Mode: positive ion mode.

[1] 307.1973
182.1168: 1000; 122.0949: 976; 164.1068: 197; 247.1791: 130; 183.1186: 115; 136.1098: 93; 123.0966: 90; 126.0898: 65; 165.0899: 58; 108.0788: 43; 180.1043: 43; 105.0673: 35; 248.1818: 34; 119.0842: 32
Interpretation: Best ion formula, uncertain: C17H27N2O3+. Confidence 0.51. Retention 2.8 min.
Annotated peaks: 122.0949 = C8H12N+ (loss of C9H15NO3); 126.0898 = C7H12NO+ (loss of C10H15NO2); 164.1068 = C10H14NO+ (loss of C7H13NO2); 165.0899 = C10H13O2+ (loss of C7H14N2O); 182.1168 = C10H16NO2+ (loss of C7H11NO); 247.1791 = C15H23N2O+ (loss of C2H4O2)

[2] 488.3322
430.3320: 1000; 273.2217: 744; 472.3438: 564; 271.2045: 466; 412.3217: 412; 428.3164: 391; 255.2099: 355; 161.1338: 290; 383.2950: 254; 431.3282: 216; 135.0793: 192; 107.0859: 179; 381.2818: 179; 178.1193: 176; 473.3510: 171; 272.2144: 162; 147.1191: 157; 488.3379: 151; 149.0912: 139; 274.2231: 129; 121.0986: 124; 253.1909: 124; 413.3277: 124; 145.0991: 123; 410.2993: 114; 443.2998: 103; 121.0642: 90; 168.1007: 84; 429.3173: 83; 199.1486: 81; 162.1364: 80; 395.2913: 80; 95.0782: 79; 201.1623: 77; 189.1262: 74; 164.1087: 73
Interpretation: Tentatively CC(=O)OC1CCC2(C)C(CCC3C2CCC2(C)C3CC3OC4(OCC(C)CC4=NO)C(C)C32)C1 or a related isomer (C29H45NO5, [M+H]+). Confidence 0.51. Retention 2.9 min.
Annotated peaks: 107.0859 = C8H11+; 121.0642 = C8H9O+; 135.0793 = C9H11O+; 161.1338 = C12H17+; 164.1087 = C10H14NO+; 168.1007 = C9H14NO2+; 189.1262 = C13H17O+; 199.1486 = C15H19+; 201.1623 = C15H21+; 255.2099 = C19H27+; 271.2045 = C19H27O+; 273.2217 = C19H29O+; 381.2818 = C26H37O2+ (loss of C3H9NO3); 383.2950 = C26H39O2+ (loss of C3H7NO3); 395.2913 = C27H39O2+ (loss of C2H7NO3); 412.3217 = C27H42NO2+ (loss of C2H4O3); 428.3164 = C27H42NO3+ (loss of C2H4O2); 430.3320 = C27H44NO3+ (loss of C2H2O2); 488.3379 = C29H46NO5+ precursor
Structure candidates for C29H45NO5 [M+H]+, most likely first: CC(=O)OC1CCC2(C)C(CCC3C2CCC2(C)C3CC3OC4(OCC(C)CC4=NO)C(C)C32)C1: 29%; CC(=O)OC1CCC2(C)C(CCC3C2CCC2(C)C3CC3OC4(CC(C)CO4)C(=NO)C(C)C32)C1: 5%; other: 66%

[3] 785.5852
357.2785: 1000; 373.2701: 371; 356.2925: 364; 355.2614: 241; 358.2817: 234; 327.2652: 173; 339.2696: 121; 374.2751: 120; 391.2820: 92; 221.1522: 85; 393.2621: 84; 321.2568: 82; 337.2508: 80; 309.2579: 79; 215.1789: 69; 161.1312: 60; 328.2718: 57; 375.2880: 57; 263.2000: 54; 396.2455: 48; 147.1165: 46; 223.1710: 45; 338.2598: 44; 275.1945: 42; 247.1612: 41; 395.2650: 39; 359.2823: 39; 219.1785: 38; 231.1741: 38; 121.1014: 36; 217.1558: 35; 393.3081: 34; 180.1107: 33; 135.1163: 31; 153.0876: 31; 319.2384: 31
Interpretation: Ion formula C48H81O8+; adduct and structure open. This scan alone may not settle the call. Confidence 0.95. Retention 4.0 min.
Annotated peaks: 147.1165 = C11H15+; 161.1312 = C12H17+; 215.1789 = C16H23+; 221.1522 = C14H21O2+; 223.1710 = C14H23O2+; 263.2000 = C17H27O2+; 309.2579 = C23H33+; 321.2568 = C24H33+; 327.2652 = C23H35O+; 337.2508 = C24H33O+; 339.2696 = C24H35O+; 355.2614 = C24H35O2+; 357.2785 = C24H37O2+; 373.2701 = C24H37O3+; 375.2880 = C24H39O3+; 391.2820 = C24H39O4+
Structure candidates for C24H40O4 [2M+H]+, most likely first: Deoxycholic acid, CC(CCC(=O)O)C1CCC2C3CCC4CC(O)CCC4(C)C3CC(O)C12C: 30%; ChenoDeoxyCholic acid, CC(CCC(=O)O)C1CCC2C3C(O)CC4CC(O)CCC4(C)C3CCC12C: 12%; Hyodeoxycholic acid, CC(CCC(=O)O)C1CCC2C3CC(O)C4CC(O)CCC4(C)C3CCC12C: 5%; CC(CCC(=O)O)C1CCC2C3CCC4CC(O)CCC4(C)C3C(O)CC12C: 4%; 1beta,3alpha-Dihydroxy-5beta-cholan-24-oic Acid, CC(CCC(=O)O)C1CCC2C3CCC4CC(O)CC(O)C4(C)C3CCC12C: 3%; other: 46%

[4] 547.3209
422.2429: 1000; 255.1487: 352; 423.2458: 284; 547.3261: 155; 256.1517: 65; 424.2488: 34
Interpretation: C32H43N4O4+; most likely C32H42N4O4 as [M+H]+. No structure assigned. Likely class: Tetrapyrroles and derivatives. Confidence 0.80. Retention 3.6 min.
Annotated peaks: 255.1487 = C16H19N2O+; 547.3261 = C32H43N4O4+ precursor

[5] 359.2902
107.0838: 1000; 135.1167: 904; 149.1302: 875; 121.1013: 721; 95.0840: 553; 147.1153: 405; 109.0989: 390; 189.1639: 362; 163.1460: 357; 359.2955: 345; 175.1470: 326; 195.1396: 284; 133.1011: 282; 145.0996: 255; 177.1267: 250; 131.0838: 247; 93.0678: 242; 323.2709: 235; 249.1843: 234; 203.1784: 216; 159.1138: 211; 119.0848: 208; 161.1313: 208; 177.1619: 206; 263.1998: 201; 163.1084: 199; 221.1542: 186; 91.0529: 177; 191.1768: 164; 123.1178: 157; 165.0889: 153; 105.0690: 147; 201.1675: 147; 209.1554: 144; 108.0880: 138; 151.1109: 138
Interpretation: Likely Lithocholic acid, CC(CCC(=O)O)C1CCC2C3CCC4CC(O)CCC4(C)C3CCC12C or a close isomer (C24H40O3, [M+H-H2O]+). Likely class: Steroids and steroid derivatives. Confidence 0.80. Retention 6.3 min.
Annotated peaks: 91.0529 = C7H7+; 95.0840 = C7H11+; 105.0690 = C8H9+; 107.0838 = C8H11+; 119.0848 = C9H11+; 121.1013 = C9H13+; 123.1178 = C9H15+; 131.0838 = C10H11+; 133.1011 = C10H13+; 135.1167 = C10H15+; 145.0996 = C11H13+; 147.1153 = C11H15+; 151.1109 = C10H15O+; 161.1313 = C12H17+ (loss of C12H22O2); 175.1470 = C13H19+ (loss of C11H20O2); 177.1267 = C12H17O+ (loss of C12H22O); 177.1619 = C13H21+ (loss of C11H18O2); 189.1639 = C14H21+ (loss of C10H18O2); 195.1396 = C12H19O2+ (loss of C12H20); 203.1784 = C15H23+ (loss of C9H16O2); 209.1554 = C13H21O2+ (loss of C11H18); 221.1542 = C14H21O2+ (loss of C10H18); 249.1843 = C16H25O2+ (loss of C8H14); 263.1998 = C17H27O2+ (loss of C7H12); 323.2709 = C24H35+ (loss of 2 H2O); 359.2955 = C24H39O2+ precursor
Structure candidates for C24H40O3 [M+H-H2O]+, most likely first: Lithocholic acid, CC(CCC(=O)O)C1CCC2C3CCC4CC(O)CCC4(C)C3CCC12C: 29%; CC(CCC(=O)O)C1CCC2C3CCC4CCCC(O)C4(C)C3CCC12C: 4%; 7alpha-Hydroxy-5beta-cholan-24-oic Acid, CC(CCC(=O)O)C1CCC2C3C(O)CC4CCCCC4(C)C3CCC12C: 3%; other: 64%

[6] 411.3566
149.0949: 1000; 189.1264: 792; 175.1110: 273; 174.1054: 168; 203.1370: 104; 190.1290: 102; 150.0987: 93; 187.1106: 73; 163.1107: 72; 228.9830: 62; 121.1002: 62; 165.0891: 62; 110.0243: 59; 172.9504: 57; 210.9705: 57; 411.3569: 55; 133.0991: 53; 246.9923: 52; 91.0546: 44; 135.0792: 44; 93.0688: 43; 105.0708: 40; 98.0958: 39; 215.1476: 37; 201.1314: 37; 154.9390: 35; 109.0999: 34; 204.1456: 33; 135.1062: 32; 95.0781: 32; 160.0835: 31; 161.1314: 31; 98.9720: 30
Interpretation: A weak lead: FA 18:1 amide of lysine, C24H46N2O3, [M+H]+. This scan alone may not settle the call. Confidence 0.68. Retention 5.6 min.
Annotated peaks: 91.0546 = C7H7+; 93.0688 = C7H9+; 105.0708 = C8H9+; 110.0243 = C5H4NO2+; 121.1002 = C9H13+; 135.0792 = C9H11O+; 149.0949 = C10H13O+; 163.1107 = C11H15O+; 165.0891 = C10H13O2+; 175.1110 = C12H15O+; 187.1106 = C13H15O+; 189.1264 = C13H17O+; 203.1370 = C9H19N2O3+; 411.3569 = C24H47N2O3+ precursor

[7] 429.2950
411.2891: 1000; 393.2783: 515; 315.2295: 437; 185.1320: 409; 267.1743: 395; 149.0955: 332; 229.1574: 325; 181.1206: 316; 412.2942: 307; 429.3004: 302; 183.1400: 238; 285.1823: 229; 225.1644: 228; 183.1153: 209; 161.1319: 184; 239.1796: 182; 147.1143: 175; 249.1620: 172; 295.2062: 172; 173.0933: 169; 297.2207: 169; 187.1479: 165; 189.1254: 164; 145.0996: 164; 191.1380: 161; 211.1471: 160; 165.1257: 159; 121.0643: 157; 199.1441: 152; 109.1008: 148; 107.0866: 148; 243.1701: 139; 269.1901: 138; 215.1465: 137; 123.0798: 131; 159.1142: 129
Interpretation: Best ion formula, uncertain: C25H42NaO4+. Another ion of the same compound would help confirm this. Confidence 0.69. Retention 6.1 min.
Annotated peaks: 107.0866 = C8H11+; 109.1008 = C8H13+; 121.0643 = C8H9O+; 173.0933 = C10H14NaO+; 187.1479 = C14H19+; 225.1644 = C17H21+; 243.1701 = C15H24NaO+ (loss of C10H18O3); 267.1743 = C17H24NaO+ (loss of C8H18O3); 269.1901 = C17H26NaO+ (loss of C8H16O3); 285.1823 = C17H26NaO2+ (loss of C8H16O2); 295.2062 = C19H28NaO+ (loss of C6H14O3); 297.2207 = C19H30NaO+ (loss of C6H12O3); 411.2891 = C25H40NaO3+ (loss of H2O); 429.3004 = C25H42NaO4+ precursor

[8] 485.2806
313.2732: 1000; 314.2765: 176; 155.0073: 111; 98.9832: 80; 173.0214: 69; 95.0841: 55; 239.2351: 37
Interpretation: Likely the lipid LPG 16:0 (C22H45O9P, [M+H]+). Confidence 0.89. Retention 5.7 min.
Annotated peaks: 95.0841 = C7H11+; 98.9832 = H4O4P+; 313.2732 = C19H37O3+ (loss of C3H9O6P)

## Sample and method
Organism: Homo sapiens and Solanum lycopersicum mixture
Mass spectrometer: maXis
Sample metadata: material: mixture of human serum (NIST SRM 1950), human fecal extracts and tomato seedling extract; serum percent: 0; extract: 70/30 methanol/water, SPE Oasis HLB
Study: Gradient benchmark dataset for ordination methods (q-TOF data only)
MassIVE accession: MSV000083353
